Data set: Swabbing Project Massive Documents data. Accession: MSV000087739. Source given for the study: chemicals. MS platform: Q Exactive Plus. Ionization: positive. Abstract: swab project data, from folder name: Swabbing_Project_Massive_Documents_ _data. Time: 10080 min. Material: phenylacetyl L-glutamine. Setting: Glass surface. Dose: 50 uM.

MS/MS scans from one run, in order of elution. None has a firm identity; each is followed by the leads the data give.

{"SpectrumId": 1, "PrecursorMz": 256.1100, "RtS": 468, "peakList": [[55.055,421,"C4H7+"],[57.071,999,"C4H9+"],[69.071,583,"C5H9+"],[71.086,461,"C5H11+"],[74.061,306,"C3H8NO+"],[83.086,438,"C6H11+"],[88.076,833,"C4H10NO+"],[95.086,322,"C7H11+"],[102.092,465,"C5H12NO+"],[220.214,382]]}
ID: Likely formula C13H18ClNO2 ([M+H]+, ion C13H19ClNO2+). This scan alone may not settle the call. Confidence 0.71.

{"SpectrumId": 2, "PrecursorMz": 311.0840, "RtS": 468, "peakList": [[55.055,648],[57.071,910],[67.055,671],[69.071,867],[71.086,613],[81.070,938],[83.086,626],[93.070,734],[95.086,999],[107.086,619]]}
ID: Small ions: 107.086 C8H11+, 95.086 C7H11+, 93.070 C7H9+, 83.086 C6H11+, 81.070 C6H9+, 71.086 C5H11+, 69.071 C5H9+, 67.055 C5H7+, 57.071 C4H9+, 55.055 C4H7+. Formula candidates: C18H16O3P+ (91% of fragment height); C19H16ClO2+ (91% of fragment height).

{"SpectrumId": 3, "ChargeState": "1+", "PrecursorMz": 265.1188, "RtS": 496, "peakList": [[67.055,748,"C5H7+"],[81.070,758,"C6H9+"],[93.070,999,"C7H9+ (*Cc1ccccc1)"],[95.049,548,"C6H7O+"],[95.086,745,"C7H11+"],[99.045,790,"C5H7O2+"],[105.070,548,"C8H9+"],[107.086,687,"C8H11+"],[119.086,507,"C9H11+"],[247.133,793]]}
ID: Likely Phenylacetylglutamine, NC(=O)CCC(NC(=O)Cc1ccccc1)C(=O)O (C13H16N2O4, [M+H]+). This scan alone may not settle the call. Confidence 0.75.
Structure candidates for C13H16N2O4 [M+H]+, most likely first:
- 0.75 Phenylacetylglutamine, NC(=O)CCC(NC(=O)Cc1ccccc1)C(=O)O
- 0.25 something else

{"SpectrumId": 4, "PrecursorMz": 256.1100, "RtS": 501, "peakList": [[55.055,324,"C4H7+"],[67.055,575,"C5H7+"],[69.071,755,"C5H9+"],[81.070,705,"C6H9+"],[83.086,381,"C6H11+"],[95.086,999,"C7H11+"],[97.102,376,"C7H13+"],[109.101,323,"C8H13+"],[203.180,360],[221.190,307]]}
ID: Tentative composition C13H19ClNO2+. This scan alone may not settle the call. Confidence 0.71.

{"SpectrumId": 5, "ChargeState": "1+", "PrecursorMz": 240.1155, "RtS": 514, "peakList": [[55.055,470,"C4H7+"],[57.071,564,"C4H9+"],[69.071,999,"C5H9+"],[81.070,456,"C6H9+"],[83.086,588,"C6H11+"],[95.086,464,"C7H11+"],[97.102,409,"C7H13+"],[109.102,283,"C8H13+"],[205.195,514],[223.205,428]]}
ID: Tentative composition C13H19ClNO+. Confidence 0.53.

{"SpectrumId": 6, "ChargeState": "1+", "PrecursorMz": 276.1752, "RtS": 514, "peakList": [[67.055,966,"C5H7+"],[69.071,544,"C5H9+"],[79.055,791,"C6H7+"],[81.070,999,"C6H9+"],[93.070,941,"C7H9+"],[95.086,856,"C7H11+"],[107.086,849,"C8H11+"],[121.101,909],[135.117,814,"C10H15+"],[136.121,849]]}
ID: Ion formula C20H22N+; adduct and structure open. This scan alone may not settle the call. Confidence 0.96.

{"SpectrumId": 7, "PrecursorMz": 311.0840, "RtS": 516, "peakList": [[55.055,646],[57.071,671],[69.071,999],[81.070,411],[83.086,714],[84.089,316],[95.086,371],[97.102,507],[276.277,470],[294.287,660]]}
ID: Small ions: 97.102 C7H13+, 95.086 C7H11+, 83.086 C6H11+, 81.070 C6H9+, 69.071 C5H9+, 57.071 C4H9+, 55.055 C4H7+.

{"SpectrumId": 8, "ChargeState": "1+", "PrecursorMz": 265.1188, "RtS": 552, "peakList": [[55.055,587,"C4H7+"],[67.055,616,"C5H7+"],[69.071,824,"C5H9+"],[81.070,831,"C6H9+"],[83.086,464,"C6H11+"],[93.070,419,"C7H9+"],[95.086,999,"C7H11+"],[99.045,449,"C5H7O2+"],[109.101,508,"C8H13+"],[121.101,460]]}
ID: Ion formula C13H17N2O4+; adduct and structure open. This scan alone may not settle the call. Confidence 0.93.

{"SpectrumId": 9, "ChargeState": "1+", "PrecursorMz": 240.1155, "RtS": 552, "peakList": [[55.055,470,"C4H7+"],[57.071,507,"C4H9+"],[69.071,999,"C5H9+"],[81.070,333,"C6H9+"],[83.086,703,"C6H11+"],[95.086,234,"C7H11+"],[97.102,367,"C7H13+"],[135.117,262,"C10H15+"],[205.195,447],[223.206,463]]}
ID: Tentative composition C13H19ClNO+. Confidence 0.53.

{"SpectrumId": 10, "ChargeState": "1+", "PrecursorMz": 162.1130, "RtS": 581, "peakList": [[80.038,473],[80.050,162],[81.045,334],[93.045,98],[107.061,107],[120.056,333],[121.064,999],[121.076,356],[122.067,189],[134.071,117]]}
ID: Ion formula C7H16NO3+; adduct and structure open. This scan alone may not settle the call. Some main peaks are unassigned, so the spectrum may be mixed.

{"SpectrumId": 11, "ChargeState": "1+", "PrecursorMz": 265.1188, "RtS": 599, "peakList": [[59.061,511,"C2H7N2+"],[70.066,397,"C4H8N+"],[83.061,356,"C4H7N2+"],[95.061,469,"C5H7N2+"],[97.076,480,"C5H9N2+"],[109.076,478,"C6H9N2+"],[110.072,999],[112.087,549],[122.072,346,"C8H10O+•"],[136.087,331,"C9H12O+•"]]}
ID: Tentative composition C13H17N2O4+. This spectrum alone may not be enough to confirm it. Confidence 0.70.

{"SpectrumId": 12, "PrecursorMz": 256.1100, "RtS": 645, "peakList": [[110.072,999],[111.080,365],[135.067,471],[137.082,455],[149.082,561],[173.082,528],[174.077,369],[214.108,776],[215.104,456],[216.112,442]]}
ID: Reads as magnesium adduct ion (MgC18H16+). Confidence 0.51.

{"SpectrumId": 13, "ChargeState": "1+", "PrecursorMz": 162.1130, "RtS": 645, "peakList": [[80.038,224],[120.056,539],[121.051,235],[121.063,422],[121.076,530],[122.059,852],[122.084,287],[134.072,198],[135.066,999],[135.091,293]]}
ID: Ion formula C7H16NO3+; adduct and structure open. This scan alone may not settle the call.

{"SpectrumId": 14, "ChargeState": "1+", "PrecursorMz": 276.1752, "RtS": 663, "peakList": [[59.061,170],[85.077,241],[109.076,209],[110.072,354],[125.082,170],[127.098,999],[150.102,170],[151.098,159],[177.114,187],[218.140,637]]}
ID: Small ions: 85.077 C4H9N2+, 59.061 C2H7N2+.

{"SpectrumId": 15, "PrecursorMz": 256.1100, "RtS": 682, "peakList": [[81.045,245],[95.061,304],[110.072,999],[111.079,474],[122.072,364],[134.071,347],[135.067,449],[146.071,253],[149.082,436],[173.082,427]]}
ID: Small ions: 95.061 C5H7N2+, 81.045 C4H5N2+.
